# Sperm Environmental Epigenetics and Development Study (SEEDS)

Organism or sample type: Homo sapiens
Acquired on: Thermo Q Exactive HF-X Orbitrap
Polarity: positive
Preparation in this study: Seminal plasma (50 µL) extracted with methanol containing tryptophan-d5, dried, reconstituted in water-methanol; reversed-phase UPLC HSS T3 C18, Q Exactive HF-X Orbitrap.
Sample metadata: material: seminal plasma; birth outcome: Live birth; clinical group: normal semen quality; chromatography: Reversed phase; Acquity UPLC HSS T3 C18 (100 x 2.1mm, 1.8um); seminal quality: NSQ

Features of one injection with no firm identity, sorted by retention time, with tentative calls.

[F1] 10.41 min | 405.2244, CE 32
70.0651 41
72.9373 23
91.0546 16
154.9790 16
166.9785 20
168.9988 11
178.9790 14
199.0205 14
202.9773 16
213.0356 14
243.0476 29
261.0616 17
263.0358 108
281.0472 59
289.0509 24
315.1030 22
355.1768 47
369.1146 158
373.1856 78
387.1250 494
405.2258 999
The ion is C21H34NaO6+. A better scan would help confirm this. The spectrum may be mixed.

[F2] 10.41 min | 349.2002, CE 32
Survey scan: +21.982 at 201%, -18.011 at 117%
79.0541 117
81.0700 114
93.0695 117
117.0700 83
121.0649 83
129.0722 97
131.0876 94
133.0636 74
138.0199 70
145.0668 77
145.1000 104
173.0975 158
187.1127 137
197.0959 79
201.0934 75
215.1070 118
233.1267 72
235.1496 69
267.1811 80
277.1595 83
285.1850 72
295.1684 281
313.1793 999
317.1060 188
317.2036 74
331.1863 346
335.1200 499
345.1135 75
Best ion formula, uncertain: C20H29O5+. Class: Prenol lipids.
Annotated peaks: m/z 79.0541 C6H7+; m/z 81.0700 C6H9+; m/z 93.0695 C7H9+; m/z 117.0700 C9H9+; m/z 121.0649 C8H9O+; m/z 187.1127 C13H15O+; m/z 215.1070 C14H15O2+; m/z 277.1595 C20H21O+; m/z 285.1850 C19H25O2+; m/z 295.1684 C20H23O2+; m/z 313.1793 C20H25O3+

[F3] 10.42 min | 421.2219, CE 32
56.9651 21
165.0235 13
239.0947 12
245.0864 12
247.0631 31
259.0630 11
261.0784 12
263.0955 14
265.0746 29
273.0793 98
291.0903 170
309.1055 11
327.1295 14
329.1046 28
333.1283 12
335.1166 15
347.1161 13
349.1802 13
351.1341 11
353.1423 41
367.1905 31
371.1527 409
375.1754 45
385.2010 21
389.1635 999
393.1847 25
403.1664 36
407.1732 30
The ion is C23H33O7+. A better scan would help confirm this. Much of the strong signal is not assigned to this ion. The spectrum may be mixed.

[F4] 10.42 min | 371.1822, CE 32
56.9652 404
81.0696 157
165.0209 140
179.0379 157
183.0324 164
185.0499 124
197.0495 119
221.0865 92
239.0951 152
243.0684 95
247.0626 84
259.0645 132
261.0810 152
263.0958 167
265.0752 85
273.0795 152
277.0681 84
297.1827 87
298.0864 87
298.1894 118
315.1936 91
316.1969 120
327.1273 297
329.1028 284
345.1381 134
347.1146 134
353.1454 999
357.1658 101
Best ion formula, uncertain: C20H28NaO5+. A better scan would help confirm this. The spectrum may be mixed.

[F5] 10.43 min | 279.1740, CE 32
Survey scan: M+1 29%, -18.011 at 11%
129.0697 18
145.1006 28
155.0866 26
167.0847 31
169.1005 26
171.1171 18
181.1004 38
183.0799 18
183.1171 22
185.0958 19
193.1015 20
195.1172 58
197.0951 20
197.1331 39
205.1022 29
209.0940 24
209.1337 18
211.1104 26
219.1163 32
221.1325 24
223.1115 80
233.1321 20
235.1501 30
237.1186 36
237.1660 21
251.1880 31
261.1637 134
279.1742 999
A weak lead: FA 20:8, C20H24O2, [M+H-H2O]+.
Annotated peaks: m/z 129.0697 C10H9+; m/z 145.1006 C11H13+; m/z 155.0866 C12H11+; m/z 167.0847 C13H11+; m/z 169.1005 C13H13+; m/z 171.1171 C13H15+; m/z 181.1004 C14H13+; m/z 183.0799 C13H11O+; m/z 183.1171 C14H15+; m/z 185.0958 C13H13O+; m/z 193.1015 C15H13+; m/z 195.1172 C15H15+; m/z 197.1331 C15H17+; m/z 205.1022 C16H13+; m/z 219.1163 C17H15+; m/z 221.1325 C17H17+; m/z 223.1115 C16H15O+; m/z 233.1321 C18H17+; m/z 261.1637 C20H21+; m/z 279.1742 precursor

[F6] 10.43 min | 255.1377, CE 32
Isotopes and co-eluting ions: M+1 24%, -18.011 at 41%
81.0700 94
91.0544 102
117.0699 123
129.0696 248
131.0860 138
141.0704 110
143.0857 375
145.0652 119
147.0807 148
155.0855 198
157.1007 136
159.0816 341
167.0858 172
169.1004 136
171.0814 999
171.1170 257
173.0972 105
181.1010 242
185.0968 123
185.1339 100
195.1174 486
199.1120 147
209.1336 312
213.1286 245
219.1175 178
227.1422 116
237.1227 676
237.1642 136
Neutral losses: CO to 227.1422, 2 H2O to 219.1175, C2H4O2 to 195.1174. Small ions: 171.1170 C13H15+, 157.1007 C12H13+, 155.0855 C12H11+, 143.0857 C11H11+, 141.0704 C11H9+, 131.0860 C10H11+, 129.0696 C10H9+, 117.0699 C9H9+, 91.0544 C7H7+, 81.0700 C6H9+. No confident formula. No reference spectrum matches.

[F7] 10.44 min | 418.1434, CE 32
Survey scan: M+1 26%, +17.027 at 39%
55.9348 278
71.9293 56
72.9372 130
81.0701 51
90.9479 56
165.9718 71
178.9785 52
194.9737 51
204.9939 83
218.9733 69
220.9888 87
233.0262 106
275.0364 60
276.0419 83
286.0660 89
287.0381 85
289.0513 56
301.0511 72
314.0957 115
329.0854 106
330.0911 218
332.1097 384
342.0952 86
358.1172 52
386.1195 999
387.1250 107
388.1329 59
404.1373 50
Reads as iron adduct ion (FeC18H33NO4Cl+).

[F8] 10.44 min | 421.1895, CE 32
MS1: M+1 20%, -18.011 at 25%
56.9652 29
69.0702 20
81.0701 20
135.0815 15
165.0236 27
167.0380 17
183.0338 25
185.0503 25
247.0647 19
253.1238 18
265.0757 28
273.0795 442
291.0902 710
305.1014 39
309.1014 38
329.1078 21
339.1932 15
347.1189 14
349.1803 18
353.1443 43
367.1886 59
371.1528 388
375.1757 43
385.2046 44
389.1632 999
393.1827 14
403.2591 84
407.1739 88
Neutral losses: CH4O to 389.1632. Candidate ion formulas, none certain: C19H35O6P2+ (score 0.26, explains 74%). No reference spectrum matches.

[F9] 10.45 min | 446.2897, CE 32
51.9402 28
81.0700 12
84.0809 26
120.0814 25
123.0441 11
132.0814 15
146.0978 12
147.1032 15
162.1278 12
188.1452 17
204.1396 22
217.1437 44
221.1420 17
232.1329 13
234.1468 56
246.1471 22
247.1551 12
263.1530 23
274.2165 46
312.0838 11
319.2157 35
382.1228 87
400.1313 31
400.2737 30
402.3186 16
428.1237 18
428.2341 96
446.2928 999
Best ion formula, uncertain: C26H40NO5+. A better scan would help confirm this. The spectrum may be mixed.

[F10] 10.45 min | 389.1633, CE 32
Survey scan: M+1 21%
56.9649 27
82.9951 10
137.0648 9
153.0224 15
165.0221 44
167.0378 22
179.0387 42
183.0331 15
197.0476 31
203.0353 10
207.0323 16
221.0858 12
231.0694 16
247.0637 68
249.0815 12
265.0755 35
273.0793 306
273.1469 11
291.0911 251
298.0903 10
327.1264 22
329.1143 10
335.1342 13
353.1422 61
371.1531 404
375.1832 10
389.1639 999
Reads as metal adduct ion.

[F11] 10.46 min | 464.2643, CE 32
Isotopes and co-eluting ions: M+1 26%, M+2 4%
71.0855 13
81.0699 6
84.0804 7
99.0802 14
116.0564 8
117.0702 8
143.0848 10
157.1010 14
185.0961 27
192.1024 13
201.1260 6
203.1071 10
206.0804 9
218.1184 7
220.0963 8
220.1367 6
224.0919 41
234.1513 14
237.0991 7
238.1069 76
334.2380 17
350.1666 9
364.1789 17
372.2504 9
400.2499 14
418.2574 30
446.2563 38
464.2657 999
Best ion formula, uncertain: C25H38NO7+.
Annotated peaks: m/z 71.0855 C5H11+; m/z 81.0699 C6H9+; m/z 84.0804 C5H10N+; m/z 99.0802 C6H11O+; m/z 117.0702 C9H9+; m/z 143.0848 C11H11+; m/z 157.1010 C12H13+; m/z 185.0961 C13H13O+; m/z 192.1024 C11H14NO2+; m/z 203.1071 C13H15O2+; m/z 206.0804 C11H12NO3+; m/z 218.1184 C13H16NO2+; m/z 220.0963 C12H14NO3+; m/z 224.0919 C11H14NO4+; m/z 238.1069 C12H16NO4+; m/z 334.2380 C20H32NO3+; m/z 400.2499 C24H34NO4+; m/z 464.2657 precursor

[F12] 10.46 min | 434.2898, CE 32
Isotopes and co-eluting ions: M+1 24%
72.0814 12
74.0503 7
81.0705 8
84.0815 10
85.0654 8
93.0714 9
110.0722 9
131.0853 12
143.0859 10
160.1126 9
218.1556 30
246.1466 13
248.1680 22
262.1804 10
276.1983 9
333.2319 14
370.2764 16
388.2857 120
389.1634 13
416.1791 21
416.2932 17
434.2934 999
Neutral losses: CH2O2 to 388.2857. Candidate ion formulas, none certain: C25H40NO5+ (score 0.78, explains 50%). If C25H40NO5+: main product ions: 388.2857 C24H38NO3+, 262.1804 C16H24NO2+, 160.1126 C11H14N+, 143.0859 C11H11+, 131.0853 C10H11+, 85.0654 C5H9O+, 84.0815 C5H10N+, 81.0705 C6H9+, 72.0814 C4H10N+. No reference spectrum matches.

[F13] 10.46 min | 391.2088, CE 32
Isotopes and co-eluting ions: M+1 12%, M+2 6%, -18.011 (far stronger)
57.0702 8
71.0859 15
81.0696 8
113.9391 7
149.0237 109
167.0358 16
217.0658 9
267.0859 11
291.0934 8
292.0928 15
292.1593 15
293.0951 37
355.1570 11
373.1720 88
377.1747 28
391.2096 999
Best ion formula, uncertain: C20H32NaO6+. A better scan would help confirm this.

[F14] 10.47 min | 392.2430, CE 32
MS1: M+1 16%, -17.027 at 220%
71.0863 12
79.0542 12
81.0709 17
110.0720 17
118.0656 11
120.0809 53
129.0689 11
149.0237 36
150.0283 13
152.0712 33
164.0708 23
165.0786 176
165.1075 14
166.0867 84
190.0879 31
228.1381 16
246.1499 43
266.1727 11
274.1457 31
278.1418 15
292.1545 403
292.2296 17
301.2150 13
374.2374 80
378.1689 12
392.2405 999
Candidate ion formulas, none certain: C22H34NO5+ (score 0.76, explains 63%). If C22H34NO5+: assigned ions: 292.1545 C16H22NO4+, 246.1499 C15H20NO2+, 166.0867 C9H12NO2+, 164.0708 C9H10NO2+, 152.0712 C8H10NO2+, 149.0237 C8H5O3+, 81.0709 C6H9+. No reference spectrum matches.

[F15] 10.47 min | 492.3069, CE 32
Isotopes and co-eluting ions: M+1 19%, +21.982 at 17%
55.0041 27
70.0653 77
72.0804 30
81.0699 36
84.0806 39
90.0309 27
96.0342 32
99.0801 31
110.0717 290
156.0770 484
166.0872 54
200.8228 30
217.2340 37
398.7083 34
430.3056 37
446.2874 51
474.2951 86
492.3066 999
Ion C26H42N3O6+, likely [M+H]+ of C26H41N3O6; structure open.
Annotated peaks: m/z 70.0653 C4H8N+; m/z 72.0804 C4H10N+; m/z 81.0699 C6H9+; m/z 84.0806 C5H10N+; m/z 99.0801 C6H11O+; m/z 110.0717 C5H8N3+; m/z 156.0770 C6H10N3O2+; m/z 166.0872 C9H12NO2+; m/z 430.3056 C25H40N3O3+; m/z 474.2951 C26H40N3O5+; m/z 492.3066 precursor
Ranked candidates for C26H41N3O6 [M+H]+: CCCCCC(O)C=CC1C(O)CC(=O)C1CCCCCCC(=O)NC(Cc1cnc[nH]1)C(=O)O (in silico): 0.17; not listed: 0.83

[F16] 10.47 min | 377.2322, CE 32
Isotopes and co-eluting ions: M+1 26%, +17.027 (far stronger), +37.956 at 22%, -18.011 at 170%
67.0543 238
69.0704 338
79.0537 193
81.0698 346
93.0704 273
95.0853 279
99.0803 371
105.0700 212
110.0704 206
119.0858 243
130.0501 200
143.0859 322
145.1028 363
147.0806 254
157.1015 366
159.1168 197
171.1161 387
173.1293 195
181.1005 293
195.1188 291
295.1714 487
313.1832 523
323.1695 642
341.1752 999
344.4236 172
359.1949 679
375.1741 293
Best ion formula, uncertain: C22H33O5+.

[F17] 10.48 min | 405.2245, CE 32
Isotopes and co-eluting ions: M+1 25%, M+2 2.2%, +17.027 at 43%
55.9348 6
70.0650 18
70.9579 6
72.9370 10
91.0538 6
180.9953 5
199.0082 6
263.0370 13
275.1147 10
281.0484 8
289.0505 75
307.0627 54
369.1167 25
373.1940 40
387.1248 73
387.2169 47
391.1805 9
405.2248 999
Small ions: 91.0538 C7H7+, 70.0650 C4H8N+. No confident formula. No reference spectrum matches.

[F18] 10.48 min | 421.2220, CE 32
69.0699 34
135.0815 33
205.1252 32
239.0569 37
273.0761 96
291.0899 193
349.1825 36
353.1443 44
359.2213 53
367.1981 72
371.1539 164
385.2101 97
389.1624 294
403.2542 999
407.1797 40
The ion is C23H33O7+. A better scan would help confirm this. The spectrum may be mixed.

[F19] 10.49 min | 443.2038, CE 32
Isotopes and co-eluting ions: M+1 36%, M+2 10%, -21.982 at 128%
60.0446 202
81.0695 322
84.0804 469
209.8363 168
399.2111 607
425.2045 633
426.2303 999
Small ions: 84.0804 C5H10N+, 81.0695 C6H9+, 60.0446 C2H6NO+. No confident formula. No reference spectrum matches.
